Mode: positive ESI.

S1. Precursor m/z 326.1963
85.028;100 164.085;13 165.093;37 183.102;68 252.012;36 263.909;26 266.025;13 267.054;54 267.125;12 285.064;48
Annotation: Low-mass fragments fit 85.028 C4H5O2+. RT 3.2 min.

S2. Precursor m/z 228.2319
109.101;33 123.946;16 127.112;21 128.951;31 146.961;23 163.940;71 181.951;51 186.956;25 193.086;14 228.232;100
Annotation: Best ion formula, uncertain: C14H30NO+. This scan alone may not settle the call. Some main peaks are unassigned, so the spectrum may be mixed. RT 3.2 min.

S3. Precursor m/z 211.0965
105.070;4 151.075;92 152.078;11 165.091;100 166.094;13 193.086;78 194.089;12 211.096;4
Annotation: [M+H]+ of C11H14O4; a weak lead is 3-(3,5-dimethoxyphenyl)propanoic acid, COc1cc(CCC(=O)O)cc(OC)c1 or something close to it. Class: Phenylpropanoic acids. RT 3.2 min.
Possible structures for C11H14O4 [M+H]+ (probability): 3-(3,5-dimethoxyphenyl)propanoic acid, COc1cc(CCC(=O)O)cc(OC)c1: 38% | none of these: 62%
Peaks: 211.096 C11H15O4+ (precursor) | 193.086 C11H13O3+ loss of H2O | 165.091 C10H13O2+ loss of CH2O2 | 151.075 C9H11O2+ loss of C2H4O2 | 105.070 C8H9+

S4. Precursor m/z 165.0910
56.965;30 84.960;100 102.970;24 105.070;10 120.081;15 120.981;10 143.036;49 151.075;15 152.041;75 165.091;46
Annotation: Neutral losses: C2H4O2 to 105.070. Low-mass fragments fit 120.081 C8H10N+, 105.070 C8H9+. RT 3.2 min.

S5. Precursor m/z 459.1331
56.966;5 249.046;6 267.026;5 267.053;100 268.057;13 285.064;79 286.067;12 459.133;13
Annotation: Ranked ion formulas (unconfirmed): C21H23N4O6S+ (score 0.26, explains 92%). RT 3.2 min.

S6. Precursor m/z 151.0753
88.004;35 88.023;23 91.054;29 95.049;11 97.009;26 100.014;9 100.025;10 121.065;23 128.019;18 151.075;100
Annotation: The ion is C9H11O2+. Possibly formed in the source. RT 3.2 min.

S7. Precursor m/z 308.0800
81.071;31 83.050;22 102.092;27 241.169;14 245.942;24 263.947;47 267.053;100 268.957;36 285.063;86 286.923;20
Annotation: Low-mass fragments fit 102.092 C5H12NO+, 83.050 C5H7O+, 81.071 C6H9+. RT 3.2 min.

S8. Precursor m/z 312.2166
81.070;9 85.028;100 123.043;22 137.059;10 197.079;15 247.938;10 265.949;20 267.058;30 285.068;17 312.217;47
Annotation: Best ion formula, uncertain: C17H30NO4+. RT 3.2 min.

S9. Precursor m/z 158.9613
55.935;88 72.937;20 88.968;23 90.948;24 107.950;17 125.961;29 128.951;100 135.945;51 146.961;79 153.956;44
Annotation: Likely inorganic or metal-containing ion. RT 3.3 min.

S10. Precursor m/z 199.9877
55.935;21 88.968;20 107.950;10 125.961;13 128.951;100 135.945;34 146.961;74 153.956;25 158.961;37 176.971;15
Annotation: Likely inorganic or metal-containing ion. RT 3.3 min.

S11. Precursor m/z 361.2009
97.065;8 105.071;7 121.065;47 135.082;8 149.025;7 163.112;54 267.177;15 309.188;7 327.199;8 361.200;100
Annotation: [M+H]+ of C21H28O5; best candidate, uncertain: Cortisone, CC12CCC(=O)C=C1CCC1C2C(=O)CC2(C)C1CCC2(O)C(=O)CO. RT 3.3 min.
Possible structures for C21H28O5 [M+H]+ (probability): Cortisone, CC12CCC(=O)C=C1CCC1C2C(=O)CC2(C)C1CCC2(O)C(=O)CO: 55% | aldosterone hemiacetal, CC12CCC(=O)C=C1CCC1C2C2CC3(C(O)O2)C(C(=O)CO)CCC13: 7% | Cinerin ii, CC=CCC1=C(C)C(OC(=O)C2C(C=C(C)C(=O)OC)C2(C)C)CC1=O: 4% | CC12CCC(=O)C=C1CCC1C2C(=O)CC2(CO)C(C(=O)CO)CCC12 (in silico): 3% | none of these: 31%
Peaks: 361.200 C21H29O5+ (precursor) | 163.112 C11H15O+ | 121.065 C8H9O+ | 105.071 C8H9+ | 97.065 C6H9O+

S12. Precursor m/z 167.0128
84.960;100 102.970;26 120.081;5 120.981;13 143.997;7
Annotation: Likely inorganic or metal-containing ion. RT 3.3 min.

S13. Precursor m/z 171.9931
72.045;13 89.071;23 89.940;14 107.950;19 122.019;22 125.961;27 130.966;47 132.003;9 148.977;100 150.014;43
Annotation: Likely inorganic or metal-containing ion. RT 3.3 min.

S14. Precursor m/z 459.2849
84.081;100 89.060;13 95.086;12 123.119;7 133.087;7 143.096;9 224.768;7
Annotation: Ranked ion formulas (unconfirmed): C26H39N2O5+ (score 0.36, explains 71%). Low-mass fragments fit 133.087 C6H13O3+, 95.086 C7H11+, 89.060 C4H9O2+, 84.081 C5H10N+. RT 3.3 min.

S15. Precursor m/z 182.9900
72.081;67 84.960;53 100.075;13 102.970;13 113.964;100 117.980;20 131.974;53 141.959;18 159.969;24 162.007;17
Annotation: Likely inorganic or metal-containing ion. RT 3.3 min.

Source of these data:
Organism or sample type: Homo sapiens
Acquired on: Q Exactive
Study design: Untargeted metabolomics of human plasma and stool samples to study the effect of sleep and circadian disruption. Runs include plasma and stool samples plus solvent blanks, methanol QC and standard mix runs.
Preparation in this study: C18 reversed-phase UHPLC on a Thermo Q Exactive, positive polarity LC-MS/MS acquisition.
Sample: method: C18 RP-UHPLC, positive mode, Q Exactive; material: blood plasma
Study: ONR HumanStudy
Keywords: Sleep
